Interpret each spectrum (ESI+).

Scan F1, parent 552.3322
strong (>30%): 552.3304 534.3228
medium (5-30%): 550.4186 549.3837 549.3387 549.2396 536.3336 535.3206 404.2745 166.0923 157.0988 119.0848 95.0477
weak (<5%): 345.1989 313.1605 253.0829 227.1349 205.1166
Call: Ion formula probably C33H46NO6+. This scan alone may not settle the call. Eluted at 313 s.

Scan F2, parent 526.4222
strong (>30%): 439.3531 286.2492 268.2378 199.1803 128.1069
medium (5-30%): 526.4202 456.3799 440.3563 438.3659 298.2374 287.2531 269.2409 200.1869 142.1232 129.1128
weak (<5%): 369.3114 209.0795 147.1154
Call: Likely formula C29H55N3O5 ([M+H]+, ion C29H56N3O5+). Likely class: Fatty Acyls. Eluted at 331 s.
Peak formulas, by exact mass: 526.4202 precursor; 456.3799 C25H50N3O4+ (C4H6O lost); 439.3531 C25H47N2O4+ (C4H9NO lost); 438.3659 C25H48N3O3+ (C4H8O2 lost); 369.3114 C21H41N2O3+; 298.2374 C17H32NO3+; 286.2492 C15H32N3O2+; 268.2378 C15H30N3O+; 209.0795 C11H13O4+; 199.1803 C11H23N2O+; 142.1232 C8H16NO+; 128.1069 C7H14NO+

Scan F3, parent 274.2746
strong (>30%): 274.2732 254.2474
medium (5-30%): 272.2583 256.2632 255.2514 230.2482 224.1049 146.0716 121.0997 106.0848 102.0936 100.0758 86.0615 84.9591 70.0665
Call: Composition C16H36NO2+; not identified further. Eluted at 324 s.

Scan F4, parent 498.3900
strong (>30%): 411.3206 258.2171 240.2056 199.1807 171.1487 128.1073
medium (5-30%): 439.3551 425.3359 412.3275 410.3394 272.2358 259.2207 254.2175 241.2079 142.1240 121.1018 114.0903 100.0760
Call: Ion formula probably C27H52N3O5+. Eluted at 311 s.
Peak formulas, by exact mass: 439.3551 C25H47N2O4+ (C2H5NO lost); 425.3359 C24H45N2O4+ (C3H7NO lost); 411.3206 C23H43N2O4+ (C4H9NO lost); 410.3394 C23H44N3O3+ (C4H8O2 lost); 272.2358 C19H30N+; 258.2171 C13H28N3O2+; 240.2056 C13H26N3O+; 199.1807 C11H23N2O+; 171.1487 C9H19N2O+; 128.1073 C7H14NO+; 121.1018 C9H13+; 114.0903 C6H12NO+; 100.0760 C5H10NO+

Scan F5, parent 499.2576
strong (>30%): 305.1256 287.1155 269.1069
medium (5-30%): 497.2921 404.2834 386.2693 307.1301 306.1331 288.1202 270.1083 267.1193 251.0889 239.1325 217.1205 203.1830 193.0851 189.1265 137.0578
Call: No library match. No confident formula. Eluted at 291 s.

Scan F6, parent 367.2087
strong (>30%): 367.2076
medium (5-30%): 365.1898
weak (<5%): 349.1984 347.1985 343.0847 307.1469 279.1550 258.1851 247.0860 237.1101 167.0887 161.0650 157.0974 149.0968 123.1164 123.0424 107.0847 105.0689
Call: Ion formula probably C18H32NaO6+. Eluted at 262 s.

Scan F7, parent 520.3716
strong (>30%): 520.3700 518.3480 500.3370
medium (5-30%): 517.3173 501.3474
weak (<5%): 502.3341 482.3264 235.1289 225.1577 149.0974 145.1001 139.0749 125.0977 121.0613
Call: Ion formula probably C27H51N3NaO5+. Another ion of the same compound would help confirm this. Much of the strong signal is not assigned to this ion. Eluted at 312 s.

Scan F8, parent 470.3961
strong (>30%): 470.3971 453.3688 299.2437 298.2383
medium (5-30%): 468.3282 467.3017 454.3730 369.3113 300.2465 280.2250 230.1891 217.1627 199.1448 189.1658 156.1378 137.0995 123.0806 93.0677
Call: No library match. Formula candidates: C26H52N3O4+ (score 0.87, explains 67%). Top candidate: [M+H]+ of C26H51N3O4. Under C26H52N3O4+: peaks explained: 453.3688 C26H49N2O4+, 369.3113 C21H41N2O3+, 298.2383 C17H32NO3+, 280.2250 C17H30NO2+, 230.1891 C16H24N+, 199.1448 C10H19N2O2+, 156.1378 C9H18NO+, 123.0806 C8H11O+. Neutral losses: NH3 to 453.3688. Eluted at 292 s.

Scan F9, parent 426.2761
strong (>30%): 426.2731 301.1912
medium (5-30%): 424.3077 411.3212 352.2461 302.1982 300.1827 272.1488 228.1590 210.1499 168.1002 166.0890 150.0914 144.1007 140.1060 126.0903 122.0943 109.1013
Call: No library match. No confident formula. By mass alone: 150.0914 C9H12NO+, 109.1013 C8H13+. Eluted at 270 s.

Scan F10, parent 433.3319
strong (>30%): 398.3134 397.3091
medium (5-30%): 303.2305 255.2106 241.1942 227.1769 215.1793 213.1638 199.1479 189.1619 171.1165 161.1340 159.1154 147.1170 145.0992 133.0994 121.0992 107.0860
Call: [M+H-H2O]+ of C27H46O5; probably trihydroxycholestanoic acid, CC(CCCC(C)C1CCC2C3C(O)CC4CC(O)CCC4(C)C3CC(O)C12C)C(=O)O or a near isomer. Eluted at 395 s.
Structure candidates, most likely first: trihydroxycholestanoic acid, CC(CCCC(C)C1CCC2C3C(O)CC4CC(O)CCC4(C)C3CC(O)C12C)C(=O)O as [M+H-H2O]+ (13%); 3beta,7alpha-Dihydroxy-5-cholestenoate, CC(CCCC(C)C1CCC2C3C(O)C=C4CC(O)CCC4(C)C3CCC12C)C(=O)O as [M+H]+ (4%); 3beta,4beta-dihydroxycholest-5-en-26-oate, CC(CCCC(C)C1CCC2C3CC=C4C(O)C(O)CCC4(C)C3CCC12C)C(=O)O as [M+H]+ (4%); none of these (79%)
Peak formulas, by exact mass: 397.3091 C27H41O2+ (2 H2O lost); 303.2305 C20H31O2+; 255.2106 C19H27+; 241.1942 C18H25+; 215.1793 C16H23+; 213.1638 C16H21+; 199.1479 C15H19+; 171.1165 C13H15+; 147.1170 C11H15+; 107.0860 C8H11+

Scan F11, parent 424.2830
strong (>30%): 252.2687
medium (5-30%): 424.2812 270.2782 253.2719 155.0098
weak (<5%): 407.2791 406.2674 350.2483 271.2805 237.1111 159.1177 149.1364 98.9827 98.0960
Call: Likely formula C20H42NO6P ([M+H]+, ion C20H43NO6P+). Likely class: Glycerophospholipids. Eluted at 377 s.
Peak formulas, by exact mass: 424.2812 precursor; 270.2782 C17H36NO+; 252.2687 C17H34N+; 155.0098 C3H8O5P+

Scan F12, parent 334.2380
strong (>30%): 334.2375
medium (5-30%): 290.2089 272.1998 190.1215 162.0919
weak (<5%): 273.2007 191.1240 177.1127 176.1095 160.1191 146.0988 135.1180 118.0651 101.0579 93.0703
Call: Likely formula C20H31NO3 ([M+H]+, ion C20H32NO3+). This scan alone may not settle the call. Eluted at 259 s.
Peak formulas, by exact mass: 334.2375 precursor; 272.1998 C18H26NO+ (C2H6O2 lost); 190.1215 C12H16NO+; 162.0919 C10H12NO+; 118.0651 C8H8N+; 93.0703 C7H9+

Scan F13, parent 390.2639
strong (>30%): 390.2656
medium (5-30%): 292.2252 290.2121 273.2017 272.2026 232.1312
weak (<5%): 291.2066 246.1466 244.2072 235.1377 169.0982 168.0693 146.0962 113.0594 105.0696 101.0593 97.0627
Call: Composition C23H36NO4+; not identified further. This scan alone may not settle the call. Eluted at 272 s.

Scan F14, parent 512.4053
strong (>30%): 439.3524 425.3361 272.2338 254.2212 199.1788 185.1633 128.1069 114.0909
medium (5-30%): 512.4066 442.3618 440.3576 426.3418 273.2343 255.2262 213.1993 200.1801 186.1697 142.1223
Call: Likely formula C28H53N3O5 ([M+H]+, ion C28H54N3O5+). Likely class: Fatty Acyls. Eluted at 320 s.
Peak formulas, by exact mass: 512.4066 precursor; 442.3618 C24H48N3O4+ (C4H6O lost); 439.3524 C25H47N2O4+ (C3H7NO lost); 425.3361 C24H45N2O4+ (C4H9NO lost); 272.2338 C14H30N3O2+; 254.2212 C14H28N3O+; 185.1633 C10H21N2O+; 142.1223 C8H16NO+; 128.1069 C7H14NO+; 114.0909 C6H12NO+

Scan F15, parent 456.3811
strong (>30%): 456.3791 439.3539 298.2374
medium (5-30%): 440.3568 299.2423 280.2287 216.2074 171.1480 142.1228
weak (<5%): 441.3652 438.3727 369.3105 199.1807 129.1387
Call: Likely formula C25H49N3O4 ([M+H]+, ion C25H50N3O4+). Eluted at 278 s.
Peak formulas, by exact mass: 456.3791 precursor; 439.3539 C25H47N2O4+ (NH3 lost); 369.3105 C21H41N2O3+ (C4H9NO lost); 298.2374 C17H32NO3+; 216.2074 C11H26N3O+; 171.1480 C9H19N2O+; 142.1228 C8H16NO+

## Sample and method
Sample origin: Ceratotherium simum simum
MS platform: maXis
Preparation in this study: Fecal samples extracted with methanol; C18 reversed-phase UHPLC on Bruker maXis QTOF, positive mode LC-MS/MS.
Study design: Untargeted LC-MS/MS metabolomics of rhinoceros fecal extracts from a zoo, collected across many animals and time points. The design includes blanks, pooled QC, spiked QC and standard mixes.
Extract: methanol
Material: feces
Method: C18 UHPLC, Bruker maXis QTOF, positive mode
Data set: SD Zoo - Rhino fecal samples 2019 - QTOF
Tags: rhino, transition, fecal metabolome
MassIVE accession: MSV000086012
